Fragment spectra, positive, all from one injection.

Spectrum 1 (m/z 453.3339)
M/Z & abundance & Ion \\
453.3315 & 13 & C28H46NaO3+ (precursor) \\
451.3006 & 4 &  \\
295.1486 & 7 &  \\
188.0370 & 16 &  \\
187.0365 & 100 & C9H8NaO3+ \\
184.8878 & 17 &  \\
128.9534 & 5 &  \\
90.9778 & 5 & C3NaO2+ \\
82.9460 & 7 &  \\
Identity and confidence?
Tentative composition C28H46NaO3+. RT 9.9 min.
Possible structures for C28H46O3 [M+Na]+ (probability): Cc1c(O)cc2c(c1C=O)OC(C)(CCCC(C)CCCC(C)CCCC(C)C)CC2, p=0.11; Cc1cc(O)c(C=O)c2c1OC(C)(CCCC(C)CCCC(C)CCCC(C)C)CC2, p=0.10; CC(=O)c1c(O)ccc2c1OC(C)(CCCC(C)CCCC(C)CCCC(C)C)CC2, p=0.06; CC(=O)c1cc2c(cc1O)OC(C)(CCCC(C)CCCC(C)CCCC(C)C)CC2, p=0.04; not listed, p=0.69

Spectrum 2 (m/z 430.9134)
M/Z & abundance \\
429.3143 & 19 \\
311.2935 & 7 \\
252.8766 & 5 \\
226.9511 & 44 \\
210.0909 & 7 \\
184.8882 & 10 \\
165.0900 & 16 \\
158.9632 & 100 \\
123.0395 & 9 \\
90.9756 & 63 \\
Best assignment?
Reads as salt cluster ion (C6H6O12Na7+). RT 10.3 min.

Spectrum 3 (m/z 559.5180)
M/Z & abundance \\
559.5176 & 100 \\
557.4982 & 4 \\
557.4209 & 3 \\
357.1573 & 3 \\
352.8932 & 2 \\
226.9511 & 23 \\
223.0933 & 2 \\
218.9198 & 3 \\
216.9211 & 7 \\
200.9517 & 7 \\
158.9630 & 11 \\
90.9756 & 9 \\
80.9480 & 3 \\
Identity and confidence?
Reads as inorganic or metal-containing ion. RT 10.4 min.

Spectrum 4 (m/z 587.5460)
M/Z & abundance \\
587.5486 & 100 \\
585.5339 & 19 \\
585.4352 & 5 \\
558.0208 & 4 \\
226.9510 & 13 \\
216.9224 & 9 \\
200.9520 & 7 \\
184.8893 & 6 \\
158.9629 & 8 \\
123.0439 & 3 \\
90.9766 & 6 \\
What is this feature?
Reads as inorganic or metal-containing ion. RT 10.4 min.

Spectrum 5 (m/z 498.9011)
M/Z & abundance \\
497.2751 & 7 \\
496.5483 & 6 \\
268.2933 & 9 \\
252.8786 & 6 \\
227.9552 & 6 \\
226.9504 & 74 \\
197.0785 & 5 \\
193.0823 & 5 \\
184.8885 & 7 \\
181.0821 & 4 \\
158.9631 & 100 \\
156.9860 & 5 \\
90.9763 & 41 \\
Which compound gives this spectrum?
Reads as salt cluster ion (C7H3O10F6Na6+). RT 10.5 min.

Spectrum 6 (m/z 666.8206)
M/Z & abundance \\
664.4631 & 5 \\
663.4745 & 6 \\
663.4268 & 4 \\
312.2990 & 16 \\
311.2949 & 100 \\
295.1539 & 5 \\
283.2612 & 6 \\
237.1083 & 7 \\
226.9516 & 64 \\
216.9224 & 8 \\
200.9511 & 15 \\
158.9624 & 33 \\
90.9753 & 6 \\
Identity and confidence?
Reads as inorganic or metal-containing ion. RT 10.6 min.

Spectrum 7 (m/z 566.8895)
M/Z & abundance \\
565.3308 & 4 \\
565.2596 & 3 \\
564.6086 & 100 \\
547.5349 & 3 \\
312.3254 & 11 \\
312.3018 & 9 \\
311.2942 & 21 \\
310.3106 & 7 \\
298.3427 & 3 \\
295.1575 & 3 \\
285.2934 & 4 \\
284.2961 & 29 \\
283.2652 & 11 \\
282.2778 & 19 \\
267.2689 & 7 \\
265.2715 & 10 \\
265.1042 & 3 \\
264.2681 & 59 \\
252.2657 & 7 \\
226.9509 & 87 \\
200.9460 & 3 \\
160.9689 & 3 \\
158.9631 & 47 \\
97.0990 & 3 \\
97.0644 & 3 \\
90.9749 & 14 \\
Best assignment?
Reads as inorganic or metal-containing ion. RT 10.6 min.

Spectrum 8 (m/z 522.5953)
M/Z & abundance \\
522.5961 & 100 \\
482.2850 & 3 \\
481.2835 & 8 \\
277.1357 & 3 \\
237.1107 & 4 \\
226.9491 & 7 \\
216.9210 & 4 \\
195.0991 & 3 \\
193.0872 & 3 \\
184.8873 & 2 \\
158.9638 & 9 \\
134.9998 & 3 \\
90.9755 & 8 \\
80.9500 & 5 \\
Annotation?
Reads as inorganic or metal-containing ion. RT 10.7 min.

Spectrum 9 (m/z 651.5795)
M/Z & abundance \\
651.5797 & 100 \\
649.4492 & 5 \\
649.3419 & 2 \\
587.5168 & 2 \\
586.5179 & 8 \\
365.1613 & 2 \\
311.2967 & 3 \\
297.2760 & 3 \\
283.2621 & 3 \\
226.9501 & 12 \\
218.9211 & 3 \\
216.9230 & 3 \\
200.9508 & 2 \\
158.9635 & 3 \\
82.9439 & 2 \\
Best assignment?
Reads as inorganic or metal-containing ion. RT 10.7 min.

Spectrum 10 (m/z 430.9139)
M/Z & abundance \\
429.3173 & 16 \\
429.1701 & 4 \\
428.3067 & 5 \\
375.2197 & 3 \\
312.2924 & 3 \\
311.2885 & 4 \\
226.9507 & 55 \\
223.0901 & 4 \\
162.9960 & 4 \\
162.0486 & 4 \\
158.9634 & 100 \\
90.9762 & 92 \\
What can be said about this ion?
Reads as salt cluster ion (C6H6O12Na7+). RT 10.8 min.

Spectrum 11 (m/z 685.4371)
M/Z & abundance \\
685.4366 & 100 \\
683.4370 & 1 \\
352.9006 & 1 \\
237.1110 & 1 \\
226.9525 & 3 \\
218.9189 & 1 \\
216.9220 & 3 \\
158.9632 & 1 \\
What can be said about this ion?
Composition C42H63NaO4P+; not identified further. This ion alone may not settle the call. RT 10.9 min.

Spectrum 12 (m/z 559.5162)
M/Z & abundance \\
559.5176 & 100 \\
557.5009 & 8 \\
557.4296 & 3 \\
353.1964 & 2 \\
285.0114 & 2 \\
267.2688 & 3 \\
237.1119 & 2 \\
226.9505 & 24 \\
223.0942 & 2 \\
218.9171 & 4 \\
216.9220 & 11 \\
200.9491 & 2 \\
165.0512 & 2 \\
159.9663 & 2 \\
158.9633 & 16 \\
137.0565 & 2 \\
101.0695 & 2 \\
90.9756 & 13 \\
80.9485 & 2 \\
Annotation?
Reads as inorganic or metal-containing ion. RT 11.0 min.

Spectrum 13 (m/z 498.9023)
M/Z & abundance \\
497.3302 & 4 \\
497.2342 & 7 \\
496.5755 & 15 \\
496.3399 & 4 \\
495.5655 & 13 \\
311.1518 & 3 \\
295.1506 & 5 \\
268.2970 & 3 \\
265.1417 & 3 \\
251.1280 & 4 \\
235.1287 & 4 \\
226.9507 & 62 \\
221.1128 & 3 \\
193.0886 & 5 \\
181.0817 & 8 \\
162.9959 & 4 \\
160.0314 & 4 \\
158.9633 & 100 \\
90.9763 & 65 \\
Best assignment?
Reads as salt cluster ion (C7H3O10F6Na6+). RT 11.0 min.

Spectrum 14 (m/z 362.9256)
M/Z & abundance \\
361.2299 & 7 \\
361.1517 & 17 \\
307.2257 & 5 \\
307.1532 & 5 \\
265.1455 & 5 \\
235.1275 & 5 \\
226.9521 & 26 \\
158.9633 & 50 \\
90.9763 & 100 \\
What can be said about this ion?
Reads as inorganic or metal-containing ion. RT 11.0 min.

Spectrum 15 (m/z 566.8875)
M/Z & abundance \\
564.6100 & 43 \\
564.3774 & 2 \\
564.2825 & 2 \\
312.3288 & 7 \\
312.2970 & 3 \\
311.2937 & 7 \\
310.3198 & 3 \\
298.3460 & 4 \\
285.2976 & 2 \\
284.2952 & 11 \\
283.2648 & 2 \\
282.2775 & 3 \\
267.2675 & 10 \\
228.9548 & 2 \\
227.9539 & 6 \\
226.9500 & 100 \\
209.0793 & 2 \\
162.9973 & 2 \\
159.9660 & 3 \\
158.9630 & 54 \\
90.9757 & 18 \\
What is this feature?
Reads as inorganic or metal-containing ion. RT 11.2 min.

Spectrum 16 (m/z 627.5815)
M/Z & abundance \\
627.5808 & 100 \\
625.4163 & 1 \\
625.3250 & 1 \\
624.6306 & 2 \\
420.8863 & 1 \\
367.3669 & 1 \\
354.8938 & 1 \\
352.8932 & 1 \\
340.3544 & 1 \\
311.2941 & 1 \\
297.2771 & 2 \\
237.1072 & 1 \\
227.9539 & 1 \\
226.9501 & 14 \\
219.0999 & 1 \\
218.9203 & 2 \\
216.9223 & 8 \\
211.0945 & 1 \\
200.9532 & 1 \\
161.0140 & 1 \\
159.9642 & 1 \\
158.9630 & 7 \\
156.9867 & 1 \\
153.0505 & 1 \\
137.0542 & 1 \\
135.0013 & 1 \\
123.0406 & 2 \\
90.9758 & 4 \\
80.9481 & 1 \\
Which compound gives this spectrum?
Reads as inorganic or metal-containing ion. RT 11.3 min.

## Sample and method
Species: Mus musculus
Mass spectrometer: maXis
Health: unhealthy (Salmonella infected)
Extract: 50% methanol
Sex: male
Material: feces
Time: day 11
Treatment: Salmonella infection
Method: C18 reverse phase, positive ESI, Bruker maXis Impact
Title: SEED - Mouse Fecal Samples
Tags: mouse, fecal, CMI, SEED
